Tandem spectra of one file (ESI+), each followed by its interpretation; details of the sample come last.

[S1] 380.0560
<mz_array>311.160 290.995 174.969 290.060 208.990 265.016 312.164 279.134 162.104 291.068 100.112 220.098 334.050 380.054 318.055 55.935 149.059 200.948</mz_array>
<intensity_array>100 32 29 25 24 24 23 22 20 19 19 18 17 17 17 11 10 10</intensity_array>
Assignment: Precursor loses CH2O2 to 334.050. Fragments with one fitting formula: 100.112 C6H14N+. Observed at 4.4 min.

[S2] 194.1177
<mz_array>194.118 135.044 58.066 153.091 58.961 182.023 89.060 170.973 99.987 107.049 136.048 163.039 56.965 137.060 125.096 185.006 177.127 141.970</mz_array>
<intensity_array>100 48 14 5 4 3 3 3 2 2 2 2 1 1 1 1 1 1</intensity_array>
<label>"precursor" "C8H7O2+ (loss of C3H9N)" "C3H8N+" "C9H13O2+ (loss of C2H3N)" "" "" "" "" "" "C7H7O+ (loss of C4H9NO)" "" "" "" "" "" "" "" ""</label>
Assignment: Tentatively (4-carboxyphenyl)methyl-trimethylazanium, C[N+](C)(C)Cc1ccc(C(=O)O)cc1 (C11H16NO2, [M]+). Observed at 4.4 min.
Possible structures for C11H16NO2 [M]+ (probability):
  (4-carboxyphenyl)methyl-trimethylazanium, C[N+](C)(C)Cc1ccc(C(=O)O)cc1 (54%)
  (3-carboxyphenyl)methyl-trimethylazanium, C[N+](C)(C)Cc1cccc(C(=O)O)c1 (6%)
  not listed (40%)

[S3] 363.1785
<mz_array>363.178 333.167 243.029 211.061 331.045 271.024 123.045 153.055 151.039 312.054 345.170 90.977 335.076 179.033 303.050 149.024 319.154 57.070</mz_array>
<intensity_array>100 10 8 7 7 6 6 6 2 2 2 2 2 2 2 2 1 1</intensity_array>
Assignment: Composition C18H28NaO6+; not identified further. Another ion of the same compound would help confirm this. Observed at 4.6 min.

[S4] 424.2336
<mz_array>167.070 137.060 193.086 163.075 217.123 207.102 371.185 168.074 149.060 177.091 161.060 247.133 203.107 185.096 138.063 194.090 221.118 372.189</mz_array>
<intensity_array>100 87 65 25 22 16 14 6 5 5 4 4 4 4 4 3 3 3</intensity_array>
<label>"C9H11O3+ from *Cc1cc(OC)c(O)c(OC)c1" "C8H9O2+ from *Cc1ccc(O)c(OC)c1" "C11H13O3+" "C10H11O2+" "C14H17O2+" "C12H15O3+" "C22H27O5+ (loss of 2 H2O + NH3)" "" "C9H9O2+" "C11H13O2+" "" "" "" "" "" "" "" ""</label>
Assignment: Likely COc1cc(CCC(O)CC(O)CCc2cc(OC)c(O)c(OC)c2)ccc1O (C22H30O7, [M+NH4]+). Class: Diarylheptanoids. Observed at 4.2 min.
Possible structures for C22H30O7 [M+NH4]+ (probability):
  COc1cc(CCC(O)CC(O)CCc2cc(OC)c(O)c(OC)c2)ccc1O (73%)
  not listed (27%)

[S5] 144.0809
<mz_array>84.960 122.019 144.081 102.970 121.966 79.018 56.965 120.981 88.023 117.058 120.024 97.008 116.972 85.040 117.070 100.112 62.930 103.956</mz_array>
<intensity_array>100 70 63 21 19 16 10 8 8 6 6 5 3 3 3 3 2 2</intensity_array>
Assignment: Tentative composition C10H10N+. The call may need more than this one scan. Some main peaks are unassigned, so the spectrum may be mixed. Observed at 4.2 min.

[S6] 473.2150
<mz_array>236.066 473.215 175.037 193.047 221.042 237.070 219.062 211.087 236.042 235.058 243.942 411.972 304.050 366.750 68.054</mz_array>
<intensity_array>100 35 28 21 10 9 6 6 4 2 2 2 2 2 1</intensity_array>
<label>"C10H13NaO5+•" "precursor" "C8H8NaO3+" "C8H10NaO4+" "C9H10NaO5+" "" "C10H12NaO4+" "" "" "" "" "" "" "" ""</label>
Assignment: Likely formula C24H34O8 ([M+Na]+, ion C24H34NaO8+). Observed at 4.5 min.

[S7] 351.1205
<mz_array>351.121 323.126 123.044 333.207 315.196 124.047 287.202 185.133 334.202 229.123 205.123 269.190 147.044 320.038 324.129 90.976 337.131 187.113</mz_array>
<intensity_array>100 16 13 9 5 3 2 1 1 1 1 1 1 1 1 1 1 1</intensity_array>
<label>"precursor" "C18H20NaO4+ (loss of CO)" "C7H7O2+" "" "" "" "" "C14H17+" "" "C15H17O2+" "C13H17O2+" "" "C9H7O2+" "" "" "" "" "C13H15O+"</label>
Assignment: Tentative composition C19H20NaO5+. Another ion of the same compound would help confirm this. Observed at 4.6 min.

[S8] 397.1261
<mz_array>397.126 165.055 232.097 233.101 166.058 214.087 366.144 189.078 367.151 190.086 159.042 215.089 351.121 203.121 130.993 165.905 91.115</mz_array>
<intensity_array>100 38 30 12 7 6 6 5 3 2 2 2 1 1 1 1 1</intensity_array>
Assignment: Composition C20H22NaO7+; not identified further. Another ion of the same compound would help confirm this. Observed at 4.2 min.

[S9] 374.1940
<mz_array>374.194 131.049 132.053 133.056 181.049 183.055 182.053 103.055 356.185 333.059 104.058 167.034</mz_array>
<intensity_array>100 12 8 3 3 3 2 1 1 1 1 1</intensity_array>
<label>"precursor" "C9H7O+" "" "" "C9H9O4+" "" "" "C8H7+" "C19H27NNaO4+ (loss of H2O)" "" "" "C8H7O4+"</label>
Assignment: Likely formula C19H29NO5 ([M+Na]+, ion C19H29NNaO5+). Class: Prenol lipids. Another ion of the same compound would help confirm this. Observed at 4.6 min.

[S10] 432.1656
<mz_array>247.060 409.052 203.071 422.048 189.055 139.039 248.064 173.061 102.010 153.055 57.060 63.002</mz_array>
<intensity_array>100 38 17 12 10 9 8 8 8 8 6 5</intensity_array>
<label>"C13H11O5+" "" "C12H11O3+" "" "C11H9O3+" "C7H7O3+" "" "C11H9O2+" "" "C8H9O3+" "" ""</label>
Assignment: Likely Beta-Peltatin, COc1cc(C2c3cc4c(c(O)c3CC3COC(=O)C32)OCO4)cc(OC)c1OC or a close isomer (C22H22O8, [M+NH4]+). Class: Lignan lactones. Observed at 4.7 min.
Possible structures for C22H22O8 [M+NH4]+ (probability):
  Beta-Peltatin, COc1cc(C2c3cc4c(c(O)c3CC3COC(=O)C32)OCO4)cc(OC)c1OC (46%)
  COc1cc(C2c3c(cc4c(c3O)OCO4)CC3COC(=O)C32)cc(OC)c1OC (in silico) (7%)
  not listed (47%)

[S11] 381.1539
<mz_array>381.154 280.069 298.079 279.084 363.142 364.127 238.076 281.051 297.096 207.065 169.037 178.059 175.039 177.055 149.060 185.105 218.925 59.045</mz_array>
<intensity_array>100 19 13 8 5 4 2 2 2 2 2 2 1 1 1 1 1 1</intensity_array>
<label>"precursor" "C13H11N3NaO3+" "C13H13N3NaO4+ (loss of C5H9N)" "" "C18H20N4NaO3+ (loss of H2O)" "C18H19N3NaO4+ (loss of NH3)" "" "" "C13H14N4NaO3+ (loss of C5H8O)" "" "C8H6N2NaO+" "C6H9N3NaO2+" "C10H7O3+" "C10H9O3+" "C9H9O2+" "C10H14N2Na+" "" ""</label>
Assignment: Tentatively aurantiomide B, CC(C)CC1(O)N=C(O)C(CCC(N)=O)n2c1nc1ccccc1c2=O (C18H22N4O4, [M+Na]+). Observed at 4.2 min.
Possible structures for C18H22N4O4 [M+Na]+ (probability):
  aurantiomide B, CC(C)CC1(O)N=C(O)C(CCC(N)=O)n2c1nc1ccccc1c2=O (68%)
  not listed (32%)

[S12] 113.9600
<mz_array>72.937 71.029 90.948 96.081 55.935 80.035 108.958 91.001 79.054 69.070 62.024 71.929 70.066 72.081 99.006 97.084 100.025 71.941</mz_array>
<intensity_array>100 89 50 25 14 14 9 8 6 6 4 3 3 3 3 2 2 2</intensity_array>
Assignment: No confident match or formula. Observed at 4.4 min.

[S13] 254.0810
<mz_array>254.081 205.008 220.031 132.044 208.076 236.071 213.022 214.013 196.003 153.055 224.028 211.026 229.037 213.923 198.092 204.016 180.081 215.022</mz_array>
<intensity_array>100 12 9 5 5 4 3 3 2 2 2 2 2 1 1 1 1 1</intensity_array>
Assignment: Tentative composition C15H12NO3+. Observed at 4.6 min.

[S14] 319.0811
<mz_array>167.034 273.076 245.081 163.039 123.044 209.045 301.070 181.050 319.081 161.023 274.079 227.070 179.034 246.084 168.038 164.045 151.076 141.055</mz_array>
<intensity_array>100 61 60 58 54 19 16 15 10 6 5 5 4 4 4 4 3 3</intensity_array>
<label>"C8H7O4+" "C15H13O5+ (loss of CH2O2)" "C14H13O4+ (loss of C2H2O3)" "C9H7O3+" "C7H7O2+" "C10H9O5+" "C16H13O6+ (loss of H2O)" "C9H9O4+" "precursor" "C9H5O3+" "" "C14H11O3+ (loss of C2H4O4)" "C9H7O4+" "" "" "" "" ""</label>
Assignment: Tentatively COc1cc(O)c2c(c1)OC(c1ccc(O)c(O)c1)C(O)C2=O (C16H14O7, [M+H]+). Class: Flavonoids. Observed at 4.7 min.
Possible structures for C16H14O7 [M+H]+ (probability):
  COc1cc(O)c2c(c1)OC(c1ccc(O)c(O)c1)C(O)C2=O (57%)
  Cc1c(O)cc2c(c1O)C(=O)C(O)C(c1ccc(O)c(O)c1)O2 (11%)
  Cc1c(O)cc(O)c2c1OC(c1ccc(O)c(O)c1)C(O)C2=O (5%)
  not listed (27%)

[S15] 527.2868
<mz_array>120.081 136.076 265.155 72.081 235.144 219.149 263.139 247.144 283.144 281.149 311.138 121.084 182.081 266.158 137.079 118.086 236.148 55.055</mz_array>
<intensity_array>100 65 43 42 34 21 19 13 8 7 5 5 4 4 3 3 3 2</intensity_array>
<label>"C8H10N+" "C8H10NO+" "C14H21N2O3+" "C4H10N+" "C13H19N2O2+" "C13H19N2O+" "C14H19N2O3+" "C14H19N2O2+" "C17H19N2O2+" "C14H21N2O4+" "C18H19N2O3+" "" "" "" "" "" "" ""</label>
Assignment: [M+H]+ of C28H38N4O6; a weak lead is Val-Phe-Val-Tyr, CC(C)C(N)C(=O)NC(Cc1ccccc1)C(=O)NC(C(=O)NC(Cc1ccc(O)cc1)C(=O)O)C(C)C or something close to it. Observed at 4.2 min.
Possible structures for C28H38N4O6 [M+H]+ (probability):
  Bilaid B, CC(C)C(NC(=O)C(N)Cc1ccccc1)C(=O)NC(C(=O)NC(Cc1ccc(O)cc1)C(=O)O)C(C)C (30%)
  Val-Phe-Val-Tyr, CC(C)C(N)C(=O)NC(Cc1ccccc1)C(=O)NC(C(=O)NC(Cc1ccc(O)cc1)C(=O)O)C(C)C (10%)
  not listed (60%)

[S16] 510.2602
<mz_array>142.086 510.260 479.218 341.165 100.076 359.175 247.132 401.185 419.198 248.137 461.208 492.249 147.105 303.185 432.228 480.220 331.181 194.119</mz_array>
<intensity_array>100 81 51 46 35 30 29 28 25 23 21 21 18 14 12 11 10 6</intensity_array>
<label>"C7H12NO2+" "precursor" "C27H31N2O6+ (loss of CH5N)" "" "C5H10NO+" "C23H23N2O2+" "C15H19O3+" "C25H25N2O3+" "C25H27N2O4+ (loss of C3H9NO2)" "" "C27H29N2O5+ (loss of CH7NO)" "C28H34N3O5+ (loss of H2O)" "C10H13N+•" "C21H23N2+" "C26H30N3O3+ (loss of C2H6O3)" "" "C22H23N2O+" "C11H16NO2+"</label>
Assignment: Tentative composition C28H36N3O6+. Observed at 4.4 min.

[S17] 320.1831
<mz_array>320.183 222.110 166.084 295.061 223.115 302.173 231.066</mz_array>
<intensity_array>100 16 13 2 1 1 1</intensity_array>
<label>"precursor" "C10H17NNaO3+ (loss of C6H10O)" "C7H13NNaO2+" "" "" "" ""</label>
Assignment: Likely formula C16H27NO4 ([M+Na]+, ion C16H27NNaO4+). Observed at 4.2 min.

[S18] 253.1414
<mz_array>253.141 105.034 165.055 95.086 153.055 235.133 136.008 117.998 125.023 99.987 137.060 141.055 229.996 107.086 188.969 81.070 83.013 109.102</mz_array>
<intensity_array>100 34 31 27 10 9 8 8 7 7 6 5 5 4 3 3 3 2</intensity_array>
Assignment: Tentative composition C12H22NaO4+. The call may need more than this one scan. Observed at 4.4 min.

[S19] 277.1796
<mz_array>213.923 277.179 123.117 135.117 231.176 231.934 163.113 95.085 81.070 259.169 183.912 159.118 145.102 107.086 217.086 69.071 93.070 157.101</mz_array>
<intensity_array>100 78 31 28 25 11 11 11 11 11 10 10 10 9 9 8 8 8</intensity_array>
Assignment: Composition C17H25O3+; not identified further. Observed at 4.5 min.

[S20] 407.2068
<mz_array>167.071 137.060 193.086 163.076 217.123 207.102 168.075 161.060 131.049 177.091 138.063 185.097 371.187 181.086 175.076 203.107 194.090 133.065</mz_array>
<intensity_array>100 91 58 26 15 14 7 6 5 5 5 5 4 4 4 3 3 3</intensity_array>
<label>"C9H11O3+" "C8H9O2+" "C11H13O3+" "C10H11O2+" "C14H17O2+" "C12H15O3+" "" "C10H9O2+" "C9H7O+" "C11H13O2+" "" "C13H13O+" "" "C10H13O3+" "C11H11O2+" "" "" ""</label>
Assignment: Tentatively COc1cc(CCC(O)CC(O)CCc2cc(OC)c(O)c(OC)c2)ccc1O (C22H30O7, [M+H]+). Class: Diarylheptanoids. Observed at 4.2 min.
Possible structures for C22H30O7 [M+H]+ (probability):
  COc1cc(CCC(O)CC(O)CCc2cc(OC)c(O)c(OC)c2)ccc1O (66%)
  not listed (34%)

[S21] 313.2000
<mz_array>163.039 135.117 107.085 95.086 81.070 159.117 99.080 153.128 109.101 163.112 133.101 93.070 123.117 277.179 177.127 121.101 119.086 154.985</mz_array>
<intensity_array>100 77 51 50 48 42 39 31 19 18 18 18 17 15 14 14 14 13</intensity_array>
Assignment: Precursor loses 2 H2O to 277.179. Fragments with one fitting formula: 163.112 C11H15O+, 159.117 C12H15+, 153.128 C10H17O+, 135.117 C10H15+, 133.101 C10H13+, 123.117 C9H15+, 121.101 C9H13+, 119.086 C9H11+, 109.101 C8H13+, 107.085 C8H11+, 99.080 C6H11O+, 95.086 C7H11+, 93.070 C7H9+, 81.070 C6H9+. Observed at 4.5 min.

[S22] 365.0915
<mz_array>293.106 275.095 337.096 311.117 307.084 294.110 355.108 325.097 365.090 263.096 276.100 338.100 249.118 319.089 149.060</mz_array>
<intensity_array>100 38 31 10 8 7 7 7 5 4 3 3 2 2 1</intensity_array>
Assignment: Likely metal adduct ion. Observed at 4.4 min.

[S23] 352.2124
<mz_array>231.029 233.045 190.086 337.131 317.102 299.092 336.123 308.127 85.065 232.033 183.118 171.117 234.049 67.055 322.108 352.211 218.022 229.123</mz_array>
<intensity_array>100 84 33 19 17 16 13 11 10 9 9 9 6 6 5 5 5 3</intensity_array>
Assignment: Composition C19H30NO5+; not identified further. A better scan would help confirm this. Some main peaks are unassigned, so the spectrum may be mixed. Observed at 4.5 min.

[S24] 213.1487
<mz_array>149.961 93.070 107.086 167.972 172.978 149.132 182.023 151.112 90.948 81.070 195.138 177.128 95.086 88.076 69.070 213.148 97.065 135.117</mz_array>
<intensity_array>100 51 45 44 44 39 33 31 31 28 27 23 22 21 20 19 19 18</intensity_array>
<label>"" "C7H9+" "C8H11+" "" "" "C11H17+ (loss of CH2O2 + H2O)" "" "C10H15O+ (loss of C2H6O2)" "" "C6H9+" "C12H19O2+ (loss of H2O)" "C12H17O+ (loss of 2 H2O)" "C7H11+" "" "C5H9+" "precursor" "C6H9O+" "C10H15+ (loss of C2H6O3)"</label>
Assignment: Composition C12H21O3+; not identified further. Observed at 4.4 min.

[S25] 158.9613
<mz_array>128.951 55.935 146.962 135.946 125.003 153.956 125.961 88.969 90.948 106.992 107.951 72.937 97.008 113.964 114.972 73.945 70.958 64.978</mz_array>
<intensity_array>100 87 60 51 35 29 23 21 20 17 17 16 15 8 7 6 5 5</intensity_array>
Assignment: Likely inorganic or metal-containing ion. Observed at 4.7 min.

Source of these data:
Instrument: Q-Exactive plus
Run details: run type: standard; material: NIH standard mixture; method: MS1 resolution 35K, TOP4; dose: concentration level 1
Project: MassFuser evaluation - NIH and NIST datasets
